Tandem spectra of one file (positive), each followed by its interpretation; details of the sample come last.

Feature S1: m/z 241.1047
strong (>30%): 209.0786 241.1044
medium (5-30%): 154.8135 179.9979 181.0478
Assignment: Ion formula probably C10H18NaO5+. Estimated probability 0.90. Observed at 150 s.
Peak formulas, by exact mass: 241.1044: precursor; 209.0786: C9H14NaO4+ (loss of CH4O); 181.0478: C7H10NaO4+ (loss of C3H8O)

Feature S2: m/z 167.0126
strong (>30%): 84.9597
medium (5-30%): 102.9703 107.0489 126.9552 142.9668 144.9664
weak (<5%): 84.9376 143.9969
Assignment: Reads as inorganic or metal-containing ion. Estimated probability 0.80. Observed at 128 s.

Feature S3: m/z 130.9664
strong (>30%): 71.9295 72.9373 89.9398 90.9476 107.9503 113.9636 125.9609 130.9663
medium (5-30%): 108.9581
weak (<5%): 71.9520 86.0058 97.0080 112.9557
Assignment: Reads as inorganic or metal-containing ion. Estimated probability 0.80. Observed at 124 s.

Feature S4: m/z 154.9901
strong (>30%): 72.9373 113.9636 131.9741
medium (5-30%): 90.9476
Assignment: Reads as inorganic or metal-containing ion. Estimated probability 0.80. Observed at 131 s.

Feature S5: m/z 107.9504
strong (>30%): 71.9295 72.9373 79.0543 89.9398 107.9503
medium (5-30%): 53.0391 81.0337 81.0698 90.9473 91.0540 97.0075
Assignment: Probably not a sample metabolite as such: iron adduct ion, FeH4O3+. Estimated probability 0.97. Observed at 137 s.

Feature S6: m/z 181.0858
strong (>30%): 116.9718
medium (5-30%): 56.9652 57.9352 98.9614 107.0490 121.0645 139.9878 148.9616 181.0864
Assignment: Ion formula probably C10H13O3+. Much of the strong signal is not assigned to this ion. Observed at 154 s.

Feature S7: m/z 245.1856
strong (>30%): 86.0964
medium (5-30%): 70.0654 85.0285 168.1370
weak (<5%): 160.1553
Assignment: [M+H]+ of C12H24N2O3; a weak lead is H-Leu-Ile-OH, CCC(C)C(NC(=O)C(N)CC(C)C)C(=O)O or something close to it. Likely class: Carboxylic acids and derivatives. Estimated probability 0.56. Observed at 123 s.
Peak formulas, by exact mass: 86.0964: C5H12N+; 85.0285: C4H5O2+; 70.0654: C4H8N+

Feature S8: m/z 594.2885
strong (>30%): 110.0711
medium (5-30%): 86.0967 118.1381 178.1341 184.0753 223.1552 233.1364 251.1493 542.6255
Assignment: By mass alone: 110.0711 C5H8N3+, 86.0967 C5H12N+. Observed at 147 s.

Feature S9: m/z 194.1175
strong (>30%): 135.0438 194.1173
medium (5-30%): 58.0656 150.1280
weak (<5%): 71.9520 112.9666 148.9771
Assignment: [M]+ of C11H16NO2; best candidate, uncertain: (4-carboxyphenyl)methyl-trimethylazanium, C[N+](C)(C)Cc1ccc(C(=O)O)cc1. Estimated probability 0.56. Observed at 143 s.
Possible structures for C11H16NO2 [M]+ (probability): (4-carboxyphenyl)methyl-trimethylazanium, C[N+](C)(C)Cc1ccc(C(=O)O)cc1, p=0.56; (3-carboxyphenyl)methyl-trimethylazanium, C[N+](C)(C)Cc1cccc(C(=O)O)c1, p=0.06; none of these, p=0.38
Peak formulas, by exact mass: 194.1173: precursor; 150.1280: C10H16N+ (loss of CO2); 135.0438: C8H7O2+ (loss of C3H9N); 58.0656: C3H8N+

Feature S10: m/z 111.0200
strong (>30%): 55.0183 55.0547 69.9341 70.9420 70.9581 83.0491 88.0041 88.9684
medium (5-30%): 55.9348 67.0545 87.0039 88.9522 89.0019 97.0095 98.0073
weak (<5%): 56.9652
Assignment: Reads as inorganic or metal-containing ion. This scan alone may not settle the call. Estimated probability 0.78. Observed at 145 s.

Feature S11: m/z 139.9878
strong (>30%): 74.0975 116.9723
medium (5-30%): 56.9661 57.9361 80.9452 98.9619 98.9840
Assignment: Reads as inorganic or metal-containing ion. Estimated probability 0.80. Observed at 149 s.

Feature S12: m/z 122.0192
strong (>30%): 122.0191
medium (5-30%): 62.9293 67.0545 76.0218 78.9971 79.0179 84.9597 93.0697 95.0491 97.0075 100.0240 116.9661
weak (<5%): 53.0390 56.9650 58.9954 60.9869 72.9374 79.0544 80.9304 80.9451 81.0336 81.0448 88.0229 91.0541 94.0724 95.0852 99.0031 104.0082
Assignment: Losses from the precursor: H2O to 104.0082. Observed at 143 s.

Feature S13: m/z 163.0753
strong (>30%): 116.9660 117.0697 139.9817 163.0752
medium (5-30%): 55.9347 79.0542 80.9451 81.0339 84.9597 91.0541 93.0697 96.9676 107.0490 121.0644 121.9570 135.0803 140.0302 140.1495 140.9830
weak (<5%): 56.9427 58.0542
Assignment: Ion formula C10H11O2+; adduct and structure open. This scan alone may not settle the call. Much of the strong signal is not assigned to this ion. Observed at 131 s.

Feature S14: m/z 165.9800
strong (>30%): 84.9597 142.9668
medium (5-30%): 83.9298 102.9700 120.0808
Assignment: Reads as inorganic or metal-containing ion. Estimated probability 0.80. Observed at 147 s.

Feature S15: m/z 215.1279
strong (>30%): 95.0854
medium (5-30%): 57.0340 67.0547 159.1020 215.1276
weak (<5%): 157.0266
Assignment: Ion formula probably C11H19O4+. Another ion of the same compound would help confirm this. Estimated probability 0.75. Observed at 150 s.
Peak formulas, by exact mass: 215.1276: precursor; 159.1020: C8H15O3+ (loss of C3H4O); 95.0854: C7H11+; 67.0547: C5H7+; 57.0340: C3H5O+

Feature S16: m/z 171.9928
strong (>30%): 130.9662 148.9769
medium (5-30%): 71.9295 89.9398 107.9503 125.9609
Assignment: Reads as inorganic or metal-containing ion. Estimated probability 0.80. Observed at 132 s.

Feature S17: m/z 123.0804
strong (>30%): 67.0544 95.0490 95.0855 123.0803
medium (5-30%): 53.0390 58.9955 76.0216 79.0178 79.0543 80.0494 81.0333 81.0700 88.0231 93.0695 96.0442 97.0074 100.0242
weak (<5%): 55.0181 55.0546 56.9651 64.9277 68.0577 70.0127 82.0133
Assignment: C8H11O+; most likely C8H10O as [M+H]+. No structure assigned. Estimated probability 0.81. Observed at 153 s.
Possible structures for C8H10O [M+H]+ (probability): 4-Ethylphenol, CCc1ccc(O)cc1, p=0.05; 2-Phenylethanol, OCCc1ccccc1, p=0.03; 2-Ethylphenol, CCc1ccccc1O, p=0.03; none of these, p=0.89
Peak formulas, by exact mass: 123.0803: precursor; 95.0855: C7H11+ (loss of CO); 95.0490: C6H7O+ (loss of C2H4); 93.0695: C7H9+ (loss of CH2O); 81.0700: C6H9+ (loss of C2H2O); 81.0333: C5H5O+ (loss of C3H6); 79.0543: C6H7+ (loss of C2H4O); 79.0178: C5H3O+ (loss of C3H8); 67.0544: C5H7+ (loss of C3H4O); 55.0546: C4H7+ (loss of C4H4O); 55.0181: C3H3O+ (loss of C5H8); 53.0390: C4H5+ (loss of C4H6O)

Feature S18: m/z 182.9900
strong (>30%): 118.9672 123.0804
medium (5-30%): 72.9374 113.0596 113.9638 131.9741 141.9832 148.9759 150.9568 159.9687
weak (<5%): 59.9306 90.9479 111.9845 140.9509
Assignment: Reads as inorganic or metal-containing ion. Estimated probability 0.80. Observed at 140 s.

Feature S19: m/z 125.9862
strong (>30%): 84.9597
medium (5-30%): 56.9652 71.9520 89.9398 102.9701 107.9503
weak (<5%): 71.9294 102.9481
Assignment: Reads as inorganic or metal-containing ion. Estimated probability 0.80. Observed at 127 s.

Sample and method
Organism: Mus musculus
MS platform: Q Exactive
Preparation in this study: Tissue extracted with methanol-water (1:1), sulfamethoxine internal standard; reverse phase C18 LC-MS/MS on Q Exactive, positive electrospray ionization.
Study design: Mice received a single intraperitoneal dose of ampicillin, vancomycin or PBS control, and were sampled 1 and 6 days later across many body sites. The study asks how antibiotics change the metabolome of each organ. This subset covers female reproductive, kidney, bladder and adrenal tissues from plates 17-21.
Material: kidney
Extract: methanol-water (1:1)
Method: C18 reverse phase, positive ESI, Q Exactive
Sex: female
Study: ABX 3D Mouse Plates 17-21
